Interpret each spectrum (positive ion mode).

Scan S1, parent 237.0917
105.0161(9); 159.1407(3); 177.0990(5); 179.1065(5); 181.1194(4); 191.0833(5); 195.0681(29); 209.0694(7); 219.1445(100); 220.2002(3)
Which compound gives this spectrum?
Ion formula C16H13O2+; adduct and structure open. This scan alone may not settle the call. Much of the strong signal is not assigned to this ion. Observed at 703 s.

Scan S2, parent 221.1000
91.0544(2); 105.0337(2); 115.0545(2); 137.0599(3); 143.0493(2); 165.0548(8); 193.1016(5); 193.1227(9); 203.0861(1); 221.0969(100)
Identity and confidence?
Low-mass fragments fit 115.0545 C9H7+, 91.0544 C7H7+. Possible markers: 91.0544 (benzyl or tropylium). Observed at 706 s.

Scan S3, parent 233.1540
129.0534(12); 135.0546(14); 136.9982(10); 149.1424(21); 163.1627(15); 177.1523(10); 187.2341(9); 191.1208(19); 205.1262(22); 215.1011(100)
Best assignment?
Ion formula C15H21O2+; adduct and structure open. This scan alone may not settle the call. Much of the strong signal is not assigned to this ion. Observed at 715 s.

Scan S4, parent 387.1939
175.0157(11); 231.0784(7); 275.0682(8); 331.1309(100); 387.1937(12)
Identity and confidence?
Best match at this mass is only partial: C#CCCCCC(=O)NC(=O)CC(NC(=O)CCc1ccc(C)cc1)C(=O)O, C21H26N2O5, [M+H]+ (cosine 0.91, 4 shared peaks). Ranked ion formulas (unconfirmed): C19H32O6P+ (score 0.32, explains 100%). Losses from the precursor: C4H8 to 331.1309. Observed at 691 s.

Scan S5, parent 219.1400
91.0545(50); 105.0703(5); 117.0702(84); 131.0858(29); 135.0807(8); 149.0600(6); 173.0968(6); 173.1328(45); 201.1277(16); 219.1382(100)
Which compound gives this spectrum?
Ion C14H19O2+, likely [M+H]+ of C14H18O2; structure open. Observed at 687 s.
Peak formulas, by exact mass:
  91.0545 = C7H7+
  105.0703 = C8H9+
  117.0702 = C9H9+
  131.0858 = C10H11+ loss of C4H8O2
  135.0807 = C9H11O+ loss of C5H8O
  149.0600 = C9H9O2+ loss of C5H10
  173.0968 = C12H13O+ loss of C2H6O
  173.1328 = C13H17+ loss of CH2O2
  201.1277 = C14H17O+ loss of H2O
  219.1382 = C14H19O2+ precursor

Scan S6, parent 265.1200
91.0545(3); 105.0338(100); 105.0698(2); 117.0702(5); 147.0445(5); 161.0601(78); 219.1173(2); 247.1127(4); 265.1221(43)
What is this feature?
Tentative composition C18H17O2+. Observed at 712 s.
Peak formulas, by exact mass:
  105.0338 = C7H5O+
  117.0702 = C9H9+
  147.0445 = C9H7O2+
  161.0601 = C10H9O2+
  265.1221 = C18H17O2+ precursor

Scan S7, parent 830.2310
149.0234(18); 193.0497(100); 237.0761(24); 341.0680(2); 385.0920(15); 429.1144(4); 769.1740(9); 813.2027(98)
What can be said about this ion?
Tentatively O=C1OCCOCCOC(=O)c2ccc(cc2)C(=O)OCCOC(=O)c2ccc(cc2)C(=O)OCCOC(=O)c2ccc(cc2)C(=O)OCCOC(=O)c2ccc1cc2 or a related isomer (C42H36O17, [M+NH4]+). Observed at 697 s.
Peak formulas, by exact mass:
  149.0234 = C8H5O3+
  193.0497 = C10H9O4+
  237.0761 = C12H13O5+
  385.0920 = C20H17O8+
  769.1740 = C40H33O16+ loss of C2H7NO
  813.2027 = C42H37O17+ loss of NH3
Possible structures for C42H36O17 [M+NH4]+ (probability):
  0.41 O=C1OCCOCCOC(=O)c2ccc(cc2)C(=O)OCCOC(=O)c2ccc(cc2)C(=O)OCCOC(=O)c2ccc(cc2)C(=O)OCCOC(=O)c2ccc1cc2
  0.59 none of these

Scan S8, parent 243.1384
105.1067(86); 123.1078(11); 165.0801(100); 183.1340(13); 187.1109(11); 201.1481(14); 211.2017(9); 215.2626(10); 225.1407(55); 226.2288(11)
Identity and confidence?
Ion formula C16H19O2+; adduct and structure open. This scan alone may not settle the call. Much of the strong signal is not assigned to this ion. Observed at 696 s.

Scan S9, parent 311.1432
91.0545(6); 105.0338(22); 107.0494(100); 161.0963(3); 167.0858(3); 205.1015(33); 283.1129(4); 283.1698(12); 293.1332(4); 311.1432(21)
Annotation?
Ranked ion formulas (unconfirmed): C23H19O+ (score 0.86, explains 68%); C15H23N2O3S+ (score 0.14, explains 78%). If C23H19O+: peaks explained: 293.1332 C23H17+, 205.1015 C16H13+, 107.0494 C7H7O+, 105.0338 C7H5O+, 91.0545 C7H7+. Observed at 707 s.

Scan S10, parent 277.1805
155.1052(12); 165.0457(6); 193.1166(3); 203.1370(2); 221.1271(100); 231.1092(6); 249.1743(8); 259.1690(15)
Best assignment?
Ion formula C17H25O3+; adduct and structure open. This scan alone may not settle the call. Much of the strong signal is not assigned to this ion. Observed at 684 s.

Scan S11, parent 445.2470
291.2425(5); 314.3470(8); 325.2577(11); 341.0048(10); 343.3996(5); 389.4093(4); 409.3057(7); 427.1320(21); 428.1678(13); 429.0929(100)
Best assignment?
Likely siloxane background ion. This scan alone may not settle the call. Observed at 692 s.

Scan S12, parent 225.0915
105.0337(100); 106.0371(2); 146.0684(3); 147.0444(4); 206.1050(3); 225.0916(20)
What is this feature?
Tentatively Dibenzoylmethane, O=C(CC(=O)c1ccccc1)c1ccccc1 or a related isomer (C15H12O2, [M+H]+). Class: Linear 1,3-diarylpropanoids. Observed at 690 s.
Peak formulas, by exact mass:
  105.0337 = C7H5O+
  225.0916 = C15H13O2+ precursor
Possible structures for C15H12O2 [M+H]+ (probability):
  0.37 Dibenzoylmethane, O=C(CC(=O)c1ccccc1)c1ccccc1
  0.63 none of these

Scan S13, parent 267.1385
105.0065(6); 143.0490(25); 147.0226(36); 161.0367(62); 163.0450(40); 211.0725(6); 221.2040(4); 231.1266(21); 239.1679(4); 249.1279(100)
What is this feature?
Ion formula C18H19O2+; adduct and structure open. This scan alone may not settle the call. Much of the strong signal is not assigned to this ion. Observed at 685 s.

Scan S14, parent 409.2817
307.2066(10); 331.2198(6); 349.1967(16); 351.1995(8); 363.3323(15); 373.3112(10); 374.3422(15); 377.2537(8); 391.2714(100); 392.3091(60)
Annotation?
Tentative composition C21H37N4O4+. This ion alone may not settle the call. Observed at 718 s.

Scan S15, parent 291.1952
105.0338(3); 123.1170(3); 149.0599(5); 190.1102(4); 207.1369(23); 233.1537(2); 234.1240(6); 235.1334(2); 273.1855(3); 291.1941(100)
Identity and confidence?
Tentative composition C18H27O3+. The call may need more than this one scan. Observed at 703 s.

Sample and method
Source: Homo sapiens
Mass spectrometer: LTQ Orbitrap Velos
Study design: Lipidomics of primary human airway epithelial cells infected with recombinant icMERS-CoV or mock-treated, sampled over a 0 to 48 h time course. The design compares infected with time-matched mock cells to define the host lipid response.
Time: 48 h
Material: primary human airway epithelial cells
Extract: MPLEx chloroform/methanol, lipid phase
Method: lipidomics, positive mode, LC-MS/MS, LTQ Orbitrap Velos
Treatment: icMERS-CoV infection
Title: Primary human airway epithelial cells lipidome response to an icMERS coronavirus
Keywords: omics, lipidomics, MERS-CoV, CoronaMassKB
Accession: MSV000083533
